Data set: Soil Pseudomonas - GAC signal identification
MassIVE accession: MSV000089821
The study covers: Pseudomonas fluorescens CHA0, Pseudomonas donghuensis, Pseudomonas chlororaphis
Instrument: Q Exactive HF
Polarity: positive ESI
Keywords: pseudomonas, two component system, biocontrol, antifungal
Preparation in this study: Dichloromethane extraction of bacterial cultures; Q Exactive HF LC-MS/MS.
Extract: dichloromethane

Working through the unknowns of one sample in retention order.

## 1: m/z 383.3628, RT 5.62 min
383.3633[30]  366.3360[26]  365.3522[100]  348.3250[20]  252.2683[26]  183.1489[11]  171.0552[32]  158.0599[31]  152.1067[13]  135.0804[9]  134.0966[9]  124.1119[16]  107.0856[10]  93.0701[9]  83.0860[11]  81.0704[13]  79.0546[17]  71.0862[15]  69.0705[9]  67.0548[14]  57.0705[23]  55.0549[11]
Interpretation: C23H47N2O2+; most likely C23H46N2O2 as [M+H]+. No structure assigned. (p = 0.80).
Annotated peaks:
  m/z 55.0549 C4H7+
  m/z 57.0705 C4H9+
  m/z 67.0548 C5H7+
  m/z 69.0705 C5H9+
  m/z 71.0862 C5H11+
  m/z 79.0546 C6H7+
  m/z 81.0704 C6H9+
  m/z 83.0860 C6H11+
  m/z 93.0701 C7H9+
  m/z 107.0856 C8H11+
  m/z 124.1119 C8H14N+
  m/z 134.0966 C9H12N+
  m/z 135.0804 C9H11O+
  m/z 152.1067 C9H14NO+
  m/z 183.1489 C10H19N2O+
  m/z 252.2683 C17H34N+ (C6H13NO2 lost)
  m/z 365.3522 C23H45N2O+ (H2O lost)
  m/z 366.3360 C23H44NO2+ (NH3 lost)
  m/z 383.3633 C23H47N2O2+ precursor

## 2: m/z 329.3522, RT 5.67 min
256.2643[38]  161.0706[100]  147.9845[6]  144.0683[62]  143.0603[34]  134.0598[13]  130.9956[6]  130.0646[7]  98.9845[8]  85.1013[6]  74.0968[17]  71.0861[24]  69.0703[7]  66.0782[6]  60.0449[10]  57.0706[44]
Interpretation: Fragments with one fitting formula: 85.1013 C6H13+, 74.0968 C4H12N+, 71.0861 C5H11+, 69.0703 C5H9+, 60.0449 C2H6NO+. Formula: undetermined. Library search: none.

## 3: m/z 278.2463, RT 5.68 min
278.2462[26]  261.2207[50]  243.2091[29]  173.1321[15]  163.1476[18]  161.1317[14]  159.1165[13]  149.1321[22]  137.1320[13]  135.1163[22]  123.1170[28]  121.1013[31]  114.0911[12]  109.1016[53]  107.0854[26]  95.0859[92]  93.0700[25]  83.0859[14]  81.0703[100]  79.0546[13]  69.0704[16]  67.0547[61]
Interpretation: A weak lead: FA 18:3 amide, C18H31NO, [M+H]+. (p = 0.66).
Annotated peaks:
  m/z 67.0547 C5H7+
  m/z 69.0704 C5H9+
  m/z 79.0546 C6H7+ (C12H25NO lost)
  m/z 81.0703 C6H9+ (C12H23NO lost)
  m/z 83.0859 C6H11+ (C12H21NO lost)
  m/z 93.0700 C7H9+ (C11H23NO lost)
  m/z 95.0859 C7H11+ (C11H21NO lost)
  m/z 107.0854 C8H11+ (C10H21NO lost)
  m/z 109.1016 C8H13+ (C10H19NO lost)
  m/z 114.0911 C6H12NO+ (C12H20 lost)
  m/z 121.1013 C9H13+ (C9H19NO lost)
  m/z 123.1170 C9H15+ (C9H17NO lost)
  m/z 135.1163 C10H15+ (C8H17NO lost)
  m/z 137.1320 C10H17+ (C8H15NO lost)
  m/z 149.1321 C11H17+ (C7H15NO lost)
  m/z 161.1317 C12H17+ (C6H15NO lost)
  m/z 163.1476 C12H19+ (C6H13NO lost)
  m/z 261.2207 C18H29O+ (NH3 lost)
  m/z 278.2462 C18H32NO+ precursor

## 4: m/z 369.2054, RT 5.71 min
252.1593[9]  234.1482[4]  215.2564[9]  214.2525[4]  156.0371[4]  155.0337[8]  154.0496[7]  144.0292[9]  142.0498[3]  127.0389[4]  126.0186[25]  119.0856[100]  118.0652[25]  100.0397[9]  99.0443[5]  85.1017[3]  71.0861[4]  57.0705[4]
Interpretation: Fragments with one fitting formula: 154.0496 C7H8NO3+, 144.0292 C5H6NO4+, 126.0186 C5H4NO3+, 119.0856 C9H11+, 118.0652 C8H8N+, 100.0397 C4H6NO2+. Formula: undetermined. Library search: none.

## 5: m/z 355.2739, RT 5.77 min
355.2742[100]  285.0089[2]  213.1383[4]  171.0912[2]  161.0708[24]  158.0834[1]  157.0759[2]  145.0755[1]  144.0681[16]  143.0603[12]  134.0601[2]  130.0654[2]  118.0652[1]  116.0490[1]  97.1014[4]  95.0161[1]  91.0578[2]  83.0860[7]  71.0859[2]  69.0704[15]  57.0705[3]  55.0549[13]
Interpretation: Tentative composition C23H35N2O+. (p = 0.51).
Annotated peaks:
  m/z 55.0549 C4H7+
  m/z 57.0705 C4H9+
  m/z 69.0704 C5H9+
  m/z 71.0859 C5H11+
  m/z 83.0860 C6H11+
  m/z 97.1014 C7H13+
  m/z 116.0490 C8H6N+
  m/z 118.0652 C8H8N+
  m/z 130.0654 C9H8N+
  m/z 134.0601 C8H8NO+
  m/z 143.0603 C9H7N2+
  m/z 144.0681 C9H8N2+•
  m/z 145.0755 C9H9N2+
  m/z 157.0759 C10H9N2+ (C13H26O lost)
  m/z 161.0708 C9H9N2O+ (C14H26 lost)
  m/z 171.0912 C11H11N2+ (C12H24O lost)
  m/z 213.1383 C14H17N2+ (C9H18O lost)
  m/z 355.2742 C23H35N2O+ precursor

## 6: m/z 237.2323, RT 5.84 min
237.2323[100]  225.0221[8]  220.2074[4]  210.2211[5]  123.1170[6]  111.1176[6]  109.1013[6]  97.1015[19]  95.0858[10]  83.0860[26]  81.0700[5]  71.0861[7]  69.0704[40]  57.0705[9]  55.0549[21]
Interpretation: C15H29N2+; most likely C15H28N2 as [M+H]+. No structure assigned. Likely class: Organonitrogen compounds. (p = 0.70).
Annotated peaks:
  m/z 55.0549 C4H7+ (C11H22N2 lost)
  m/z 57.0705 C4H9+ (C11H20N2 lost)
  m/z 69.0704 C5H9+ (C10H20N2 lost)
  m/z 71.0861 C5H11+ (C10H18N2 lost)
  m/z 81.0700 C6H9+ (C9H20N2 lost)
  m/z 83.0860 C6H11+ (C9H18N2 lost)
  m/z 95.0858 C7H11+ (C8H18N2 lost)
  m/z 97.1015 C7H13+ (C8H16N2 lost)
  m/z 109.1013 C8H13+ (C7H16N2 lost)
  m/z 111.1176 C8H15+ (C7H14N2 lost)
  m/z 123.1170 C9H15+ (C6H14N2 lost)
  m/z 210.2211 C14H28N+ (HCN lost)
  m/z 237.2323 C15H29N2+ precursor

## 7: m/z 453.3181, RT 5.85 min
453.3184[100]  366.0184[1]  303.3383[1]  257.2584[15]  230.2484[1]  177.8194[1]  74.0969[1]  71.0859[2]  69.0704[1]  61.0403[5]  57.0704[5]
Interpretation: Fragments with one fitting formula: 74.0969 C4H12N+, 71.0859 C5H11+, 69.0704 C5H9+, 57.0704 C4H9+. Formula: undetermined. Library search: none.

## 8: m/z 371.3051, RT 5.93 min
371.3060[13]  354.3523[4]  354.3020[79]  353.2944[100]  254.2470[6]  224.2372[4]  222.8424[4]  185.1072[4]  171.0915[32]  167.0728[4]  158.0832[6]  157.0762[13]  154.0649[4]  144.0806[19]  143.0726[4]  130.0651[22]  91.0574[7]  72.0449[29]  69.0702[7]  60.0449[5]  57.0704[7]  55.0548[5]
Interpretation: C24H39N2O+; most likely C24H38N2O as [M+H]+. No structure assigned. (p = 0.84).
Annotated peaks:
  m/z 55.0548 C4H7+
  m/z 57.0704 C4H9+
  m/z 60.0449 C2H6NO+
  m/z 69.0702 C5H9+
  m/z 72.0449 C3H6NO+
  m/z 130.0651 C9H8N+
  m/z 144.0806 C10H10N+
  m/z 157.0762 C10H9N2+
  m/z 171.0915 C11H11N2+
  m/z 224.2372 C15H30N+ (C9H9NO lost)
  m/z 353.2944 C24H37N2+ (H2O lost)
  m/z 371.3060 C24H39N2O+ precursor

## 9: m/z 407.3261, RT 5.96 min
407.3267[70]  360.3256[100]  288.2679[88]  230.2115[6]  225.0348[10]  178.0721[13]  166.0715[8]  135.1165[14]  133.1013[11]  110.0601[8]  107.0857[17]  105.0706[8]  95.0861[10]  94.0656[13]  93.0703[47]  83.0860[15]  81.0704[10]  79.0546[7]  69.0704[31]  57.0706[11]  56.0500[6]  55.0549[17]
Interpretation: Tentative composition C24H43N2O3+. (p = 0.81).
Annotated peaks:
  m/z 55.0549 C4H7+
  m/z 56.0500 C3H6N+
  m/z 57.0706 C4H9+
  m/z 69.0704 C5H9+
  m/z 79.0546 C6H7+
  m/z 81.0704 C6H9+
  m/z 83.0860 C6H11+
  m/z 93.0703 C7H9+
  m/z 94.0656 C6H8N+
  m/z 95.0861 C7H11+
  m/z 105.0706 C8H9+
  m/z 107.0857 C8H11+
  m/z 110.0601 C6H8NO+
  m/z 133.1013 C10H13+
  m/z 135.1165 C10H15+
  m/z 230.2115 C13H28NO2+ (C11H15NO lost)
  m/z 288.2679 C20H34N+ (C4H9NO3 lost)
  m/z 407.3267 C24H43N2O3+ precursor

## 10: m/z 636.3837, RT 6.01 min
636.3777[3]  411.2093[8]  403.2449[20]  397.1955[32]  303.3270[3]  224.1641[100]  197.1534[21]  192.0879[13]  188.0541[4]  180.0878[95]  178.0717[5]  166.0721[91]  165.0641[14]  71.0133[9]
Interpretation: Fragments with one fitting formula: 166.0721 C6H8N5O+, 71.0133 C3H3O2+. Formula: undetermined. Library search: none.

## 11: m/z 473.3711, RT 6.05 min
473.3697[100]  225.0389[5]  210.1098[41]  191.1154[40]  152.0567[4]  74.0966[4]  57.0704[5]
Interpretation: Tentative composition C27H50N2NaO3+. This ion alone may not settle the call. (p = 0.64).
Annotated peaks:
  m/z 57.0704 C4H9+
  m/z 74.0966 C4H12N+
  m/z 191.1154 C9H16N2NaO+
  m/z 210.1098 C9H17NNaO3+
  m/z 473.3697 C27H50N2NaO3+ precursor

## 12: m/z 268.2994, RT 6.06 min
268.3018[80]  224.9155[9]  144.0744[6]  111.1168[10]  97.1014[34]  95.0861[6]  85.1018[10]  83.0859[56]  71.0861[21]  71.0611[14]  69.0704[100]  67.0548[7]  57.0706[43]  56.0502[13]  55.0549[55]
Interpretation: Fragments with one fitting formula: 111.1168 C8H15+, 97.1014 C7H13+, 85.1018 C6H13+, 83.0859 C6H11+, 69.0704 C5H9+. Formula: undetermined. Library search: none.

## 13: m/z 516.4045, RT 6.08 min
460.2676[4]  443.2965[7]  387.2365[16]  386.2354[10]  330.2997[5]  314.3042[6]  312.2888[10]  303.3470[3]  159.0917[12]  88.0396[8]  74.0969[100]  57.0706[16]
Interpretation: Tentative composition C32H54NO4+. (p = 0.83).
Annotated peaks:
  m/z 57.0706 C4H9+
  m/z 74.0969 C4H12N+
  m/z 88.0396 C3H6NO2+
  m/z 330.2997 C19H40NO3+ (C13H14O lost)

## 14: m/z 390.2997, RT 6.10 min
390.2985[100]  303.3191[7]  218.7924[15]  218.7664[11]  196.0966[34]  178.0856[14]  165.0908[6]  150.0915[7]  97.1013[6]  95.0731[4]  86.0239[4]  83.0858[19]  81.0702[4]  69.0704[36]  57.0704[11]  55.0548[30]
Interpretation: C24H40NO3+; most likely C24H39NO3 as [M+H]+. No structure assigned. (p = 0.70).
Annotated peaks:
  m/z 55.0548 C4H7+
  m/z 57.0704 C4H9+
  m/z 69.0704 C5H9+
  m/z 81.0702 C6H9+
  m/z 83.0858 C6H11+
  m/z 86.0239 C3H4NO2+
  m/z 97.1013 C7H13+
  m/z 150.0915 C9H12NO+
  m/z 165.0908 C10H13O2+
  m/z 178.0856 C10H12NO2+
  m/z 196.0966 C10H14NO3+ (C14H26 lost)
  m/z 390.2985 C24H40NO3+ precursor

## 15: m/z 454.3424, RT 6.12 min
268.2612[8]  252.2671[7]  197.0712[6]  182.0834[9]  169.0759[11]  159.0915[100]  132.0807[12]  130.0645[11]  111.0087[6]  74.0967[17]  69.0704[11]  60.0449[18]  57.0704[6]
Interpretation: Tentative composition C28H44N3O2+. (p = 0.70).
Annotated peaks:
  m/z 57.0704 C4H9+
  m/z 60.0449 C2H6NO+
  m/z 69.0704 C5H9+
  m/z 74.0967 C4H12N+
  m/z 130.0645 C9H8N+
  m/z 132.0807 C9H10N+
  m/z 159.0915 C10H11N2+
  m/z 169.0759 C11H9N2+
  m/z 197.0712 C12H9N2O+
